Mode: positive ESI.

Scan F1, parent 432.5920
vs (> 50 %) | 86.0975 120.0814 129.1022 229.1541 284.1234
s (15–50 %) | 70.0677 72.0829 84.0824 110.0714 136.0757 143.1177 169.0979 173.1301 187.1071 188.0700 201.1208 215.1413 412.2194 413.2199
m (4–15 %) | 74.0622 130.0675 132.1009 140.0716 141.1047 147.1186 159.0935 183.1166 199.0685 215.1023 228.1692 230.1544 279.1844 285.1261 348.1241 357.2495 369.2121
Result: Low-mass fragments fit 169.0979 C8H13N2O2+, 140.0716 C7H10NO2+, 120.0814 C8H10N+, 110.0714 C5H8N3+. Often a marker: 120.0814 (phenylalanine immonium), 110.0714 (histidine immonium); isomers are possible. No confident formula. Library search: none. Retention 240 s.

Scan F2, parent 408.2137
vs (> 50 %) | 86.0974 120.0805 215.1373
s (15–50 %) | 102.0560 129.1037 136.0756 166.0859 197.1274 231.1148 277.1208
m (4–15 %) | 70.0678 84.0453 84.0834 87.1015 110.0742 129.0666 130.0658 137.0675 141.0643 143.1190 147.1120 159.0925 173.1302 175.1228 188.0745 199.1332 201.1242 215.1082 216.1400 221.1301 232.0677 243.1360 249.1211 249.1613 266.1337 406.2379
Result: C20H30N3O6+; most likely C20H29N3O6 as [M+H]+. No structure assigned. This scan alone may not settle the call. Retention 241 s.
Candidates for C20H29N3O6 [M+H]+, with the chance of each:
  Ile-Glu-Phe, CCC(C)C(N)C(=O)NC(CCC(=O)O)C(=O)NC(Cc1ccccc1)C(=O)O (0.16)
  Leu-Glu-Phe, CC(C)CC(N)C(=O)NC(CCC(=O)O)C(=O)NC(Cc1ccccc1)C(=O)O (0.11)
  other (0.73)
Peaks:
  277.1208: C17H15N3O+•
  249.1613: C14H21N2O2+ (C6H9NO4 lost)
  215.1082: C14H15O2+ (C6H15N3O4 lost)
  201.1242: C9H17N2O3+
  175.1228: C11H15N2+
  166.0859: C9H12NO2+
  159.0925: C10H11N2+
  143.1190: C7H15N2O+
  136.0756: C8H10NO+
  130.0658: C9H8N+
  129.0666: C5H9N2O2+
  120.0805: C8H10N+
  102.0560: C4H8NO2+
  86.0974: C5H12N+
  84.0453: C4H6NO+

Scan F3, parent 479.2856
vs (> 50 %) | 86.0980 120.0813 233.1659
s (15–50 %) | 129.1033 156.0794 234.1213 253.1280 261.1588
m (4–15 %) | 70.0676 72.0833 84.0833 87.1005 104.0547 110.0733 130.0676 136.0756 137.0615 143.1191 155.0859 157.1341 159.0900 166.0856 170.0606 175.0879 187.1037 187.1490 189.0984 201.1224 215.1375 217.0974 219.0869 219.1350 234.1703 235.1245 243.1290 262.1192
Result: Best ion formula, uncertain: C24H39N4O6+. Retention 242 s.
Peaks:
  262.1192: C13H16N3O3+
  233.1659: C14H21N2O+
  219.1350: C9H19N2O4+
  219.0869: C9H15O6+
  217.0974: C12H13N2O2+
  189.0984: C6H13N4O3+
  187.1490: C14H19+
  175.0879: C10H11N2O+
  170.0606: C11H8NO+
  157.1341: C8H17N2O+
  155.0859: C12H11+
  143.1191: C7H15N2O+
  136.0756: C8H10NO+
  129.1033: C6H13N2O+
  120.0813: C8H10N+

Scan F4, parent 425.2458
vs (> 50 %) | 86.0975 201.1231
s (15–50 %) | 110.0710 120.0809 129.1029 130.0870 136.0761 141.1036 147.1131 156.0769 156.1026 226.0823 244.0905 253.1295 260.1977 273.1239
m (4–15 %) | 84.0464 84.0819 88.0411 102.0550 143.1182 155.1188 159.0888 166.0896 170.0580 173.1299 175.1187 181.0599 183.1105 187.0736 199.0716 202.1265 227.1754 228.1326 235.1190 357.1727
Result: Low-mass fragments fit 156.1026 C8H14NO2+, 156.0769 C6H10N3O2+, 155.1188 C8H15N2O+, 147.1131 C6H15N2O2+, 143.1182 C7H15N2O+, 136.0761 C8H10NO+, 130.0870 C6H12NO2+, 129.1029 C6H13N2O+, 120.0809 C8H10N+, 110.0710 C5H8N3+, 102.0550 C4H8NO2+. Often a marker: 136.0761 (tyrosine immonium), 120.0809 (phenylalanine immonium), 110.0710 (histidine immonium); isomers are possible. No confident formula. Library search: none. Retention 242 s.

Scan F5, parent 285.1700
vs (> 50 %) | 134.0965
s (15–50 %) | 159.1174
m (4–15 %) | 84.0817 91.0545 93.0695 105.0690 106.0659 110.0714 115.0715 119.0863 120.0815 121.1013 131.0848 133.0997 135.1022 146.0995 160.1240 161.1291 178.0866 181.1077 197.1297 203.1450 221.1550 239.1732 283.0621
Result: The ion is C15H25O5+. This scan alone may not settle the call. Much of the strong signal is not assigned to this ion. Retention 243 s.

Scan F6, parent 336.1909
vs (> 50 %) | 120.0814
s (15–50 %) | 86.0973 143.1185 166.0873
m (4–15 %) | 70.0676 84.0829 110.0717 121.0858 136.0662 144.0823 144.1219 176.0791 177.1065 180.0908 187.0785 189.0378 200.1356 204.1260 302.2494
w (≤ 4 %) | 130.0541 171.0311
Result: [M+H]+ of C17H25N3O4; a weak lead is Gly-Leu-Phe, CC(C)CC(NC(=O)CN)C(=O)NC(Cc1ccccc1)C(=O)O or something close to it. Retention 244 s.
Candidates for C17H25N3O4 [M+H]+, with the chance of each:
  Gly-Leu-Phe, CC(C)CC(NC(=O)CN)C(=O)NC(Cc1ccccc1)C(=O)O (0.29)
  Gly-Phe-Leu, CC(C)CC(NC(=O)C(Cc1ccccc1)NC(=O)CN)C(=O)O (0.05)
  Gly-Phe-Ile, CCC(C)C(NC(=O)C(Cc1ccccc1)NC(=O)CN)C(=O)O (0.05)
  Gly-Ile-Phe, CCC(C)C(NC(=O)CN)C(=O)NC(Cc1ccccc1)C(=O)O (0.05)
  other (0.56)
Peaks:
  166.0873: C9H12NO2+ (C8H14N2O2 lost)
  143.1185: C7H15N2O+ (C10H11NO3 lost)
  120.0814: C8H10N+
  110.0717: C5H8N3+
  86.0973: C5H12N+

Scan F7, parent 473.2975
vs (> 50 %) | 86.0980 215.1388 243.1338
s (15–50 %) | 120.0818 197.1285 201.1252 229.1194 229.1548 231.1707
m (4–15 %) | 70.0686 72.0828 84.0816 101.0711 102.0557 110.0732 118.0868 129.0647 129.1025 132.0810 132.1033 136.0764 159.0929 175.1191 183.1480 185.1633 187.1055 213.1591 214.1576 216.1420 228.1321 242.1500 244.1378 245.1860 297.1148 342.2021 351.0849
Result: C22H41N4O7+; most likely C22H40N4O7 as [M+H]+. No structure assigned. Retention 244 s.
Peaks:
  342.2021: C16H28N3O5+ (C6H13NO2 lost)
  245.1860: C12H25N2O3+
  243.1338: C11H19N2O4+
  242.1500: C11H20N3O3+
  231.1707: C11H23N2O3+
  229.1548: C11H21N2O3+
  229.1194: C10H17N2O4+
  215.1388: C10H19N2O3+
  197.1285: C10H17N2O2+
  175.1191: C6H15N4O2+
  159.0929: C10H11N2+
  136.0764: C8H10NO+
  132.0810: C9H10N+
  129.1025: C6H13N2O+
  120.0818: C8H10N+
  118.0868: C5H12NO2+
  102.0557: C4H8NO2+
  101.0711: C4H9N2O+
  84.0816: C5H10N+

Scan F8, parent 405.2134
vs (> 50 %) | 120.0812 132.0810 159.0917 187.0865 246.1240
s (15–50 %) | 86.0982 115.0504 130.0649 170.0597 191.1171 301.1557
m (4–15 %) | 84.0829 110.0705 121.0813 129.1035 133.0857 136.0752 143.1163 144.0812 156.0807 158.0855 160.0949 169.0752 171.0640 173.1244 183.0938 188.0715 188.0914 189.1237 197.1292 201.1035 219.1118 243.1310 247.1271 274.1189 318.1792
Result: [M+H]+ of C20H28N4O5; a weak lead is CCC(C)C(NC(=O)C(Cc1c[nH]c2ccccc12)NC(=O)C(N)CO)C(=O)O or something close to it. Retention 245 s.
Candidates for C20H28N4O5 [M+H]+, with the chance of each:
  CCC(C)C(NC(=O)C(Cc1c[nH]c2ccccc12)NC(=O)C(N)CO)C(=O)O (0.18)
  CC(C)CC(NC(=O)C(Cc1c[nH]c2ccccc12)NC(=O)C(N)CO)C(=O)O (0.10)
  other (0.72)
Peaks:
  301.1557: C17H21N2O3+ (C3H8N2O2 lost)
  274.1189: C14H16N3O3+ (C6H13NO2 lost)
  246.1240: C13H16N3O2+ (C7H13NO3 lost)
  201.1035: C12H13N2O+
  197.1292: C10H17N2O2+
  189.1237: C8H17N2O3+
  188.0715: C11H10NO2+
  187.0865: C11H11N2O+
  170.0597: C11H8NO+
  159.0917: C10H11N2+
  156.0807: C11H10N+
  144.0812: C10H10N+
  136.0752: C8H10NO+
  132.0810: C9H10N+
  130.0649: C9H8N+
  129.1035: C6H13N2O+
  120.0812: C8H10N+
  115.0504: C4H7N2O2+

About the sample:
Species: Mus musculus
MS platform: maXis
Study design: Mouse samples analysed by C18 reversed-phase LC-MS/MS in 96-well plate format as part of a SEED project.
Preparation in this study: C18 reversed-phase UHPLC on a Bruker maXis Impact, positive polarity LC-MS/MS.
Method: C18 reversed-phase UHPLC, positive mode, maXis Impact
Project: SEED - select analysis files
Tags: SEED
